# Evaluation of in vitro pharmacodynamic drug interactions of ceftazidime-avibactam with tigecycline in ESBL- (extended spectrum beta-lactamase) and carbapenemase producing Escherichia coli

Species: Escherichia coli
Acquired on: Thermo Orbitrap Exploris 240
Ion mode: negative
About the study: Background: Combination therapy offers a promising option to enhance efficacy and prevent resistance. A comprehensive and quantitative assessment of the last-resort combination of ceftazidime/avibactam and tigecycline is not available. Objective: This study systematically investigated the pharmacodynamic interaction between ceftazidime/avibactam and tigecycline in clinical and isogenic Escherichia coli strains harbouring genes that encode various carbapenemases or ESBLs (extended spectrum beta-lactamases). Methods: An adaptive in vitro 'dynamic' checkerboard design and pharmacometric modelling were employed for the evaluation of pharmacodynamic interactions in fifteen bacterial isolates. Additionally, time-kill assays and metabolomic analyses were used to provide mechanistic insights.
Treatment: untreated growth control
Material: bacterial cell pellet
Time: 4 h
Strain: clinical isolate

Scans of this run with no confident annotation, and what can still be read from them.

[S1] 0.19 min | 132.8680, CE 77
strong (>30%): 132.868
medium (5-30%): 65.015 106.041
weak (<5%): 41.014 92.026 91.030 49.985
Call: Not annotated.

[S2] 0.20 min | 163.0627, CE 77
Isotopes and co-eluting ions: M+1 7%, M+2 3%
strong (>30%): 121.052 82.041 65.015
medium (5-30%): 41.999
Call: Ion C7H7N4O-, likely [M-H]- of C7H8N4O; structure open.
Structure candidates for C7H8N4O [M-H]-, most likely first: 2,5-dimethyl-1H-[1,2,4]triazolo[1,5-a]pyrimidin-7-one, Cc1cc(=O)n2[nH]c(C)nc2n1: 13%; CC(=O)Nc1ccnn1CC#N (in silico): 3%; not listed: 84%
Peaks: m/z 41.999 CNO-; m/z 65.015 C3HN2- (loss of C4H6N2O); m/z 82.041 C3H4N3- (loss of C4H3NO); m/z 121.052 C5H5N4- (loss of C2H2O)

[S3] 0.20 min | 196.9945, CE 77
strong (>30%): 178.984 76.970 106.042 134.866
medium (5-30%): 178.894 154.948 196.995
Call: Reads as inorganic or metal-containing ion. The spectrum may be mixed.

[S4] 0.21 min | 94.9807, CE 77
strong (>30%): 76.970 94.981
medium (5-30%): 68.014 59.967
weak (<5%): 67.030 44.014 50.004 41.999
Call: Reads as inorganic or metal-containing ion.

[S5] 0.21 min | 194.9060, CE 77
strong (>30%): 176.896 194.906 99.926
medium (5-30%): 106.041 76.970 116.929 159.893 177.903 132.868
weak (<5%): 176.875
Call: Reads as inorganic or metal-containing ion.

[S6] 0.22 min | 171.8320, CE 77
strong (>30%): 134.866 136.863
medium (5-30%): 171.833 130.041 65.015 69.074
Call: Reads as inorganic or metal-containing ion. A better scan would help confirm this. The spectrum may be mixed.

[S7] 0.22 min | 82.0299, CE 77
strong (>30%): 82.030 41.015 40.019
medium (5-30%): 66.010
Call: Tentative composition C4H4NO-. A better scan would help confirm this. The spectrum may be mixed.

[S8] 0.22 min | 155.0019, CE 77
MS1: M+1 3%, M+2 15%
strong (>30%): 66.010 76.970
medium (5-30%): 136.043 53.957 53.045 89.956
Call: Tentative composition C3H7O5S-. A better scan would help confirm this.

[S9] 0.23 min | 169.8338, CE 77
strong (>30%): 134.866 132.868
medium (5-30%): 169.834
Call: Reads as inorganic or metal-containing ion.

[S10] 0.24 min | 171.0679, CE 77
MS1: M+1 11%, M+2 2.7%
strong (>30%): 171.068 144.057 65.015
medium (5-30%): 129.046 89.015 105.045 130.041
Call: Ion formula C9H7N4-; adduct and structure open. A better scan would help confirm this.
Peaks: m/z 65.015 C3HN2-; m/z 105.045 C6H5N2- (loss of C3H2N2); m/z 129.046 C8H5N2- (loss of CH2N2); m/z 130.041 C7H4N3- (loss of C2H3N); m/z 144.057 C8H6N3- (loss of HCN); m/z 171.068 C9H7N4- (precursor)

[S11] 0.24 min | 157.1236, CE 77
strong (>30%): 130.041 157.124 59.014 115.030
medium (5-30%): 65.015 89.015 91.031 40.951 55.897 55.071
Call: Ion C9H17O2-, likely [M-H]- of C9H18O2; structure open. The spectrum may be mixed.

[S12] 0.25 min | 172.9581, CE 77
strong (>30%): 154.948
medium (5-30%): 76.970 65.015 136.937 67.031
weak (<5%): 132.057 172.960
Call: Ion formula C2H5O5S2-; adduct and structure open. A better scan would help confirm this. The spectrum may be mixed.
Peaks: m/z 76.970 CHO2S- (loss of CH4O3S); m/z 136.937 C2HO3S2- (loss of 2 H2O); m/z 154.948 C2H3O4S2- (loss of H2O); m/z 172.960 C2H5O5S2- (precursor)

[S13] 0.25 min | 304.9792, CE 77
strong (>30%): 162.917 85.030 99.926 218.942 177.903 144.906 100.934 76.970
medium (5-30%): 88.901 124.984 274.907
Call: Reads as inorganic or metal-containing ion.

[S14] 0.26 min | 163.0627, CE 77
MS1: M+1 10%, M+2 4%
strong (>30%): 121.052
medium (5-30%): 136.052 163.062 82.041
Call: Ion C7H7N4O-, likely [M-H]- of C7H8N4O; structure open.
Peaks: m/z 82.041 C3H4N3- (loss of C4H3NO); m/z 121.052 C5H5N4- (loss of C2H2O); m/z 136.052 C6H6N3O- (loss of HCN); m/z 163.062 C7H7N4O- (precursor)

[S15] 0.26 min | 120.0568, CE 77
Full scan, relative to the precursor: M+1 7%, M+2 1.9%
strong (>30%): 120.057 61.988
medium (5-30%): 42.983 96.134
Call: Ion formula C6H6N3-; adduct and structure open. A better scan would help confirm this.
